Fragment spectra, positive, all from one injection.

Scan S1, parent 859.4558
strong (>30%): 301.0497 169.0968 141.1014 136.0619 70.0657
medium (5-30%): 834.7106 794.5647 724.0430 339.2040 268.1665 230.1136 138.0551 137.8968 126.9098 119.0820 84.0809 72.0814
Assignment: Fragments with one fitting formula: 138.0551 C7H8NO2+, 136.0619 C5H6N5+, 119.0820 C4H11N2O2+, 72.0814 C4H10N+, 70.0657 C4H8N+. Formula: undetermined. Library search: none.

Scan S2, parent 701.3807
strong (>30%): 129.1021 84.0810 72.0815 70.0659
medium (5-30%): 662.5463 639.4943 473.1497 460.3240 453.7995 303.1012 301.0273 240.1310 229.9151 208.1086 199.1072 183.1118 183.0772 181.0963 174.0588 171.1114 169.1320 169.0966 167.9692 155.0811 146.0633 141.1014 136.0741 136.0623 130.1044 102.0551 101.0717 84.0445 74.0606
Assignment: Fragments with one fitting formula: 102.0551 C4H8NO2+, 84.0810 C5H10N+, 84.0445 C4H6NO+, 72.0815 C4H10N+, 70.0659 C4H8N+. Formula candidates: C39H50FN6O5+ 0.24. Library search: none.

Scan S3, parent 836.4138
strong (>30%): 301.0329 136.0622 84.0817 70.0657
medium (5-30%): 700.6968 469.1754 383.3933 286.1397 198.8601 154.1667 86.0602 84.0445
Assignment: Fragments with one fitting formula: 86.0602 C4H8NO+, 84.0445 C4H6NO+, 70.0657 C4H8N+. Formula: undetermined. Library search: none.

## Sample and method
Study organism: Rattus norvegicus
Mass spectrometer: Thermo Q Exactive HF-X Orbitrap
This injection: method: positive ion mode, reversed phase HSS T3; material: Rat H9C2 cell line; chromatography: Reversed phase; ACQUITY UPLC HSS T3 (100 x 2.1mm,1.8um)
Title: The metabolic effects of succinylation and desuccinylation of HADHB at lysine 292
